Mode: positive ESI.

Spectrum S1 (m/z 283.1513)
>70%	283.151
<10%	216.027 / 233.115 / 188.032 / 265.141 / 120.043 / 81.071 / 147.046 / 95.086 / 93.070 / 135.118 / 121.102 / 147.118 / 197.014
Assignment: Ion formula probably C13H24NaO5+. Retention time: 3.1 min.

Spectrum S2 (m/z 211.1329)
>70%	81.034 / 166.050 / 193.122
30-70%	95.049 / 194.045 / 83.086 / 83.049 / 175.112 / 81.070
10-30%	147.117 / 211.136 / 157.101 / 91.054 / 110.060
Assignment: [M+H]+ of C12H18O3; best candidate, uncertain: 2-furan-octanoic acid, O=C(O)CCCCCCCc1ccco1. Retention time: 3.1 min.
Structure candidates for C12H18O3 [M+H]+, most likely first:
2-furan-octanoic acid, O=C(O)CCCCCCCc1ccco1, p=52%
other, p=48%
Fragment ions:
193.122 = C12H17O2+ (H2O lost)
175.112 = C12H15O+ (2 H2O lost)
157.101 = C12H13+ (3 H2O lost)
147.117 = C11H15+ (CH2O2 + H2O lost)
95.049 = C6H7O+
91.054 = C7H7+
83.086 = C6H11+
83.049 = C5H7O+
81.070 = C6H9+
81.034 = C5H5O+

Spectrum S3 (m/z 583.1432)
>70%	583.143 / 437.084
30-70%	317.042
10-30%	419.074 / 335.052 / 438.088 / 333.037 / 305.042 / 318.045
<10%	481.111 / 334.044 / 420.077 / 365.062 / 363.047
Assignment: C27H28NaO13+; most likely C27H28O13 as [M+Na]+. No structure assigned. Class: Flavonoids. Retention time: 3.1 min.
Structure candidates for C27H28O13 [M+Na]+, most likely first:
Apimaysin, CC1OC(c2c(O)cc3oc(-c4ccc(O)cc4)cc(=O)c3c2O)C(OC2OC(C)C(O)C(O)C2O)C(O)C1=O, p=28%
CC1OC(c2c(O)cc(O)c3c(=O)cc(-c4ccc(O)cc4)oc23)C(OC2OC(C)C(O)C(O)C2O)C(O)C1=O (in silico), p=6%
other, p=66%
Fragment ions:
583.143 = precursor
437.084 = C21H18NaO9+
419.074 = C21H16NaO8+
365.062 = C18H14NaO7+
363.047 = C18H12NaO7+
335.052 = C17H12NaO6+
334.044 = C17H11NaO6+•
333.037 = C17H10NaO6+
317.042 = C17H10NaO5+
305.042 = C16H10NaO5+

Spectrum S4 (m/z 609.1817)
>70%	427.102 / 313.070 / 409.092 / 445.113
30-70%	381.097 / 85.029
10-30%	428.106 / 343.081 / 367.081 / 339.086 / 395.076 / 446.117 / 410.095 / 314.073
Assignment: [M+H]+ of C28H32O15; a weak lead is COc1cc2oc(-c3ccc(O)c(O)c3)cc(=O)c2c(O)c1C1OC(CO)C(O)C(O)C1OC1OC(C)C(O)C(O)C1O or something close to it. Class: Flavonoids. Retention time: 3.1 min.
Fragment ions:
445.113 = C22H21O10+
427.102 = C22H19O9+
381.097 = C21H17O7+
367.081 = C20H15O7+
343.081 = C18H15O7+
339.086 = C19H15O6+
313.070 = C17H13O6+
85.029 = C4H5O2+

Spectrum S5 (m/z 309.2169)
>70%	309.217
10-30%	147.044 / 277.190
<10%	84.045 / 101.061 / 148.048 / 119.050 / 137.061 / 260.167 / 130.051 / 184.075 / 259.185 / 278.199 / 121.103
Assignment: Ion formula probably C17H29N2O3+. This scan alone may not settle the call. Retention time: 3.1 min.
Fragment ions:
309.217 = precursor
277.190 = C16H25N2O2+ (CH4O lost)
147.044 = C9H7O2+
101.061 = C5H9O2+
84.045 = C4H6NO+

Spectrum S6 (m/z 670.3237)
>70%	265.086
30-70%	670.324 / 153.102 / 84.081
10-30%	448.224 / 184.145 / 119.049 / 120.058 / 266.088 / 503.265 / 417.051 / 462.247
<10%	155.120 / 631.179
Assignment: Low-mass fragments fit 153.102 C8H13N2O+, 84.081 C5H10N+. Retention time: 3.1 min.

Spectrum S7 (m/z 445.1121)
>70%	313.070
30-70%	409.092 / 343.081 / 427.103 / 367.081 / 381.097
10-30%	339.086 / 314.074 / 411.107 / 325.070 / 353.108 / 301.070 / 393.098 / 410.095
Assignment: C22H21O10+; most likely C22H20O10 as [M+H]+. No structure assigned. Class: Flavonoids. Retention time: 3.2 min.
Fragment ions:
427.103 = C22H19O9+ (H2O lost)
409.092 = C22H17O8+ (2 H2O lost)
381.097 = C21H17O7+ (CH2O2 + H2O lost)
367.081 = C20H15O7+ (C2H6O3 lost)
343.081 = C18H15O7+
339.086 = C19H15O6+
325.070 = C18H13O6+
313.070 = C17H13O6+
301.070 = C16H13O6+

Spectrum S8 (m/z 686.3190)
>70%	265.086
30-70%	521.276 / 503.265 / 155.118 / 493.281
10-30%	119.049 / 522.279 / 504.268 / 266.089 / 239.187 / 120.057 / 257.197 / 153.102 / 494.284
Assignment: Formula candidates: C38H48N5O3S2+ (score 0.14, explains 100%). Low-mass fragments fit 155.118 C8H15N2O+, 153.102 C8H13N2O+. Retention time: 3.2 min.

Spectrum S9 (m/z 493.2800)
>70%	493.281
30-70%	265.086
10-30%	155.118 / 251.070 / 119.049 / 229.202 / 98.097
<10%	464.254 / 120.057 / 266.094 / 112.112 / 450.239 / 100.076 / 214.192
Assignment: [M+H]+ of C28H36N4O4; a weak lead is O=C1C2c3cc(ccc3OC2c2ccc(O)cc2)C2CC(O)=NCCCN1CCCCNCCCN2 or something close to it. Class: 2-arylbenzofuran flavonoids. Retention time: 3.2 min.
Structure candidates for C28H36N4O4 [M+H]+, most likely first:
O=C1C2c3cc(ccc3OC2c2ccc(O)cc2)C2CC(O)=NCCCN1CCCCNCCCN2, p=35%
O=C1CC2NCCCNCCCCN(CCCN1)C(=O)C=Cc1ccc(O)c(c1)Oc1ccc2cc1, p=12%
O=C1CC2NCCCNCCCCN(CCCN1)C(=O)C1c3c(cccc32)OC1c1ccc(O)cc1, p=11%
O=C1CC2NCCCCNCCCN(CCCN1)C(=O)C1c3cc2ccc3OC1c1ccc(O)cc1, p=6%
other, p=36%
Fragment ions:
493.281 = precursor
464.254 = C27H34N3O4+ (CH3N lost)
450.239 = C26H32N3O4+ (C2H5N lost)
265.086 = C17H13O3+
251.070 = C16H11O3+
229.202 = C11H25N4O+
214.192 = C11H24N3O+
155.118 = C8H15N2O+
120.057 = C8H8O+•
119.049 = C8H7O+
112.112 = C7H14N+
100.076 = C5H10NO+
98.097 = C6H12N+

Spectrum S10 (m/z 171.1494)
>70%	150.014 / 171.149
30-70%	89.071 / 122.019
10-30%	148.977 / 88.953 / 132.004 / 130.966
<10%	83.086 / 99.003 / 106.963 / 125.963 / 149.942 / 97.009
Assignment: Ion formula probably C9H19N2O+. The call may need more than this one scan. Some main peaks are unassigned, so the spectrum may be mixed. Retention time: 3.2 min.

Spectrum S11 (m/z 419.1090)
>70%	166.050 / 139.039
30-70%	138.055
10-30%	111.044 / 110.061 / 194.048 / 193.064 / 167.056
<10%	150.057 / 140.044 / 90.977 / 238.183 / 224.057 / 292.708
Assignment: Low-mass fragments fit 139.039 C7H7O3+, 138.055 C7H8NO2+, 111.044 C6H7O2+. Retention time: 3.2 min.

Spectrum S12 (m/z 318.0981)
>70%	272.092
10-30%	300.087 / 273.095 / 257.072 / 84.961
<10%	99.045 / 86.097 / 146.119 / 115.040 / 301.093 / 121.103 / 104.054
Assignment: Losses from the precursor: H2O to 300.087, CH2O2 to 272.092. Retention time: 3.2 min.

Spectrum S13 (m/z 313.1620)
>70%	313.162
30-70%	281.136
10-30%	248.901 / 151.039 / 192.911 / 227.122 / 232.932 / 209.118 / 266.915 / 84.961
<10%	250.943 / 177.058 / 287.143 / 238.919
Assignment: C14H26NaO6+; most likely C14H26O6 as [M+Na]+. No structure assigned. Retention time: 3.2 min.

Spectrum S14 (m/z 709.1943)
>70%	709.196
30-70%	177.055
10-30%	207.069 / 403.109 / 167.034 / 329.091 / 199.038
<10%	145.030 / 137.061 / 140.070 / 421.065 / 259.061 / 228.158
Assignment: C30H38NaO18+; most likely C30H38O18 as [M+Na]+. No structure assigned. Class: Carboxylic acids and derivatives. This scan alone may not settle the call. Retention time: 3.2 min.
Fragment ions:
709.196 = precursor
403.109 = C13H23O14+
259.061 = C14H11O5+
199.038 = C12H7O3+
177.055 = C10H9O3+
167.034 = C8H7O4+

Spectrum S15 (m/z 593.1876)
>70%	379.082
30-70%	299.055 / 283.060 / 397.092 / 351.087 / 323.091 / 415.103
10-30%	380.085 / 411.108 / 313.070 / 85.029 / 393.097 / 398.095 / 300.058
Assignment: C28H33O14+; most likely C28H32O14 as [M+H]+. No structure assigned. Retention time: 3.2 min.
Fragment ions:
415.103 = C21H19O9+
411.108 = C22H19O8+
397.092 = C21H17O8+
351.087 = C20H15O6+
323.091 = C19H15O5+
313.070 = C17H13O6+
299.055 = C16H11O6+
283.060 = C16H11O5+
85.029 = C4H5O2+

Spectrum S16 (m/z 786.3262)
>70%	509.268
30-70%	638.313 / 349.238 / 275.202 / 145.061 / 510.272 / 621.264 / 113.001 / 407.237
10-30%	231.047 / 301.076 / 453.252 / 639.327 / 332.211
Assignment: Low-mass fragments fit 145.061 C5H9N2O3+. Retention time: 3.2 min.

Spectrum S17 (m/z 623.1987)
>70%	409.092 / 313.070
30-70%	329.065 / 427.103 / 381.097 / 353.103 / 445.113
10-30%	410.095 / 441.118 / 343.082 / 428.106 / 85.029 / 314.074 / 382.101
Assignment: C29H35O15+; most likely C29H34O15 as [M+H]+. No structure assigned. Class: Flavonoids. Retention time: 3.3 min.
Fragment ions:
445.113 = C22H21O10+
441.118 = C23H21O9+
427.103 = C22H19O9+
381.097 = C21H17O7+
353.103 = C20H17O6+
343.082 = C18H15O7+
329.065 = C17H13O7+
313.070 = C17H13O6+
85.029 = C4H5O2+

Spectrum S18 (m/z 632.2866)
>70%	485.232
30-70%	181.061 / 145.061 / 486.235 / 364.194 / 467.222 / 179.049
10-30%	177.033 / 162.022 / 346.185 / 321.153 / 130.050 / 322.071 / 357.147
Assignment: C28H46N3O11S+; most likely C28H45N3O11S as [M+H]+. No structure assigned. Class: Carboxylic acids and derivatives. This scan alone may not settle the call. Retention time: 3.3 min.
Fragment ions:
485.232 = C23H37N2O7S+
364.194 = C20H30NO3S+
357.147 = C16H25N2O5S+
346.185 = C20H28NO2S+
321.153 = C18H25O3S+
181.061 = C8H9N2O3+
162.022 = C5H8NO3S+
145.061 = C5H9N2O3+
130.050 = C5H8NO3+

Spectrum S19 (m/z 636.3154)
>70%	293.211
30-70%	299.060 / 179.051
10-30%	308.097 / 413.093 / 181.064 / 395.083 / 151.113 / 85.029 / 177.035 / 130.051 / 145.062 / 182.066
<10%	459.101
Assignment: C28H50N3O11S+; most likely C28H49N3O11S as [M+H]+. No structure assigned. Class: Carboxylic acids and derivatives. This scan alone may not settle the call. Retention time: 3.3 min.
Fragment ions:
308.097 = C11H18NO9+
293.211 = C18H29O3+
179.051 = C8H9N3S+•
177.035 = C8H7N3S+•
85.029 = C4H5O2+

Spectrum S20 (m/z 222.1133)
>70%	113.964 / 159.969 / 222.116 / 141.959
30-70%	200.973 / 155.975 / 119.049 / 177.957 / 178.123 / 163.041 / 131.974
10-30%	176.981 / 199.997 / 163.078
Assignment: Losses from the precursor: CO2 to 178.123. Retention time: 3.3 min.

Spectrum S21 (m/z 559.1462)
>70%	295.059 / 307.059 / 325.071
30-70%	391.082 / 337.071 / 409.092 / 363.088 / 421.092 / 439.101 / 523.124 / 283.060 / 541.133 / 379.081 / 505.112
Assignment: Ion formula probably C27H27O13+. Retention time: 3.3 min.
Structure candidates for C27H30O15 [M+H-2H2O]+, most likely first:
Vicenin 2, O=c1cc(-c2ccc(O)cc2)oc2c(C3OC(CO)C(O)C(O)C3O)c(O)c(C3OC(CO)C(O)C(O)C3O)c(O)c12, p=8%
O=c1c(-c2ccc(O)cc2)coc2c(C3OC(CO)C(O)C(O)C3O)c(O)c(C3OC(CO)C(O)C(O)C3O)c(O)c12, p=7%
other, p=85%
Fragment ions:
541.133 = C27H25O12+ (H2O lost)
523.124 = C27H23O11+ (2 H2O lost)
505.112 = C27H21O10+ (3 H2O lost)
439.101 = C23H19O9+
421.092 = C23H17O8+
409.092 = C22H17O8+
391.082 = C22H15O7+
379.081 = C21H15O7+
363.088 = C21H15O6+
337.071 = C19H13O6+
325.071 = C18H13O6+
307.059 = C18H11O5+
295.059 = C17H11O5+
283.060 = C16H11O5+

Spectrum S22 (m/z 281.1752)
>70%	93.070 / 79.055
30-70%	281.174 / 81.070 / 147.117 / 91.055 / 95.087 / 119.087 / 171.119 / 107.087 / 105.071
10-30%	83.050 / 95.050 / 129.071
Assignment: Ion formula C16H25O4+; adduct and structure open. This scan alone may not settle the call. Retention time: 3.3 min.
Structure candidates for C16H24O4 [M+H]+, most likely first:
CC1CCCC=CC2CC(O)CC2C(O)C=CC(=O)O1, p=23%
methyl 13-methoxy-6-oxotetradeca-7,9,11-trienoate, COC(=O)CCCCC(=O)C=CC=CC=CC(C)OC, p=8%
14-methoxy-7-oxopentadeca-8,10,12-trienoic acid, COC(C)C=CC=CC=CC(=O)CCCCCC(=O)O, p=3%
other, p=66%
Fragment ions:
281.174 = precursor
147.117 = C11H15+
95.087 = C7H11+
95.050 = C6H7O+
93.070 = C7H9+
91.055 = C7H7+
83.050 = C5H7O+
81.070 = C6H9+
79.055 = C6H7+

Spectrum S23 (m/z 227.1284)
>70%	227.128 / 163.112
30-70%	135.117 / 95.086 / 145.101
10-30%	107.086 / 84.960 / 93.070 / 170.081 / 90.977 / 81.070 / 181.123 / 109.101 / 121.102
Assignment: C12H19O4+; most likely C12H18O4 as [M+H]+. No structure assigned. Retention time: 3.4 min.
Fragment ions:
227.128 = precursor
181.123 = C11H17O2+ (CH2O2 lost)
163.112 = C11H15O+ (CH2O2 + H2O lost)
145.101 = C11H13+ (CH6O4 lost)
135.117 = C10H15+ (C2H4O4 lost)
121.102 = C9H13+
109.101 = C8H13+
107.086 = C8H11+
95.086 = C7H11+
93.070 = C7H9+
81.070 = C6H9+

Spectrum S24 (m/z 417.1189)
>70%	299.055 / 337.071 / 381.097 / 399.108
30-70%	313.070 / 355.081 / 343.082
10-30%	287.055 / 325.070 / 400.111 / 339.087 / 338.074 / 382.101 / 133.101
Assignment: [M+H]+ of C21H20O9; a weak lead is CC1OC(c2c(O)cc(O)c3c(=O)cc(-c4ccc(O)c(O)c4)oc23)CC(O)C1O or something close to it. Class: Flavonoids. Retention time: 3.4 min.
Structure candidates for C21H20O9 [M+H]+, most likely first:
CC1OC(c2c(O)cc(O)c3c(=O)cc(-c4ccc(O)c(O)c4)oc23)CC(O)C1O, p=13%
CC1OC(c2c(O)cc3oc(-c4ccc(O)c(O)c4)cc(=O)c3c2O)CC(O)C1O, p=4%
other, p=83%
Fragment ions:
399.108 = C21H19O8+ (H2O lost)
381.097 = C21H17O7+ (2 H2O lost)
355.081 = C19H15O7+ (C2H6O2 lost)
343.082 = C18H15O7+ (C3H6O2 lost)
339.087 = C19H15O6+ (C2H6O3 lost)
337.071 = C19H13O6+ (C2H8O3 lost)
325.070 = C18H13O6+ (C3H8O3 lost)
313.070 = C17H13O6+
299.055 = C16H11O6+
287.055 = C15H11O6+
133.101 = C10H13+

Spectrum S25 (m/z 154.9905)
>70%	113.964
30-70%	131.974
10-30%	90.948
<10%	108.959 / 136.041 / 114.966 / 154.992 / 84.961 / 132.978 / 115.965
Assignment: Reads as inorganic or metal-containing ion. Retention time: 3.4 min.

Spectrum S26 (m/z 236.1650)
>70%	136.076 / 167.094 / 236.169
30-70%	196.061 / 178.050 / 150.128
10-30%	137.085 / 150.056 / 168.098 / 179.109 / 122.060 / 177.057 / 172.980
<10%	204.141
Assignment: Low-mass fragments fit 150.128 C10H16N+, 136.076 C8H10NO+, 122.060 C7H8NO+. Retention time: 3.4 min.

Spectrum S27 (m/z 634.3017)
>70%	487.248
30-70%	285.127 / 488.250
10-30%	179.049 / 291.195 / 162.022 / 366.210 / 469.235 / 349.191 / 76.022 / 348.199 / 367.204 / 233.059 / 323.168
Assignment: C28H48N3O11S+; most likely C28H47N3O11S as [M+H]+. No structure assigned. Retention time: 3.4 min.
Structure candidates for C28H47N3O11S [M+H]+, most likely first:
CCCCCC(O)C=CC1C(SCC(NC(=O)CCC(N)C(=O)O)C(=O)NCC(=O)O)CC(O)C1CC(O)CCC(=O)O (in silico), p=15%
other, p=85%
Fragment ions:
487.248 = C23H39N2O7S+
367.204 = C19H31N2O3S+
366.210 = C20H32NO3S+
348.199 = C20H30NO2S+
323.168 = C18H27O3S+
291.195 = C18H27O3+
162.022 = C5H8NO3S+
76.022 = C2H6NS+

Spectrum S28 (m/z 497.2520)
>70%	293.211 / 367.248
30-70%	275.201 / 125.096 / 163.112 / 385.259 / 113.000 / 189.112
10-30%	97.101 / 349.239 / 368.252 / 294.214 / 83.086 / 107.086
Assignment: Formula candidates: C27H38NaO7+ (score 0.11, explains 91%). Low-mass fragments fit 163.112 C11H15O+, 125.096 C8H13O+, 107.086 C8H11+, 97.101 C7H13+, 83.086 C6H11+. Retention time: 3.4 min.

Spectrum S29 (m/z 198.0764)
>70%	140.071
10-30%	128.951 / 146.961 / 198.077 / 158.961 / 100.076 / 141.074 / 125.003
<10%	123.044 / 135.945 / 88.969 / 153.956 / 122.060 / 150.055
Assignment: Ion formula probably C9H12NO4+. The call may need more than this one scan. Retention time: 3.5 min.
Structure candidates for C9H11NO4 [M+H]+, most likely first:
2-hydroxy-N-(2-hydroxy-4-methoxyphenyl)acetamide, COc1ccc(NC(=O)CO)c(O)c1, p=12%
other, p=88%
Fragment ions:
198.077 = precursor
150.055 = C8H8NO2+ (CH4O2 lost)
140.071 = C7H10NO2+ (C2H2O2 lost)
123.044 = C7H7O2+ (C2H5NO2 lost)
122.060 = C7H8NO+ (C2H4O3 lost)
100.076 = C5H10NO+ (C4H2O3 lost)

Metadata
Organism: Zea mays
MS platform: Q-Exactive
Preparation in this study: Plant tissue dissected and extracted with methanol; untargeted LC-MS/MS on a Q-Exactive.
Treatment: untreated control
Extract: methanol
Material: corn plant tissue
Data set: Corn-Bacillus Interaction V
MassIVE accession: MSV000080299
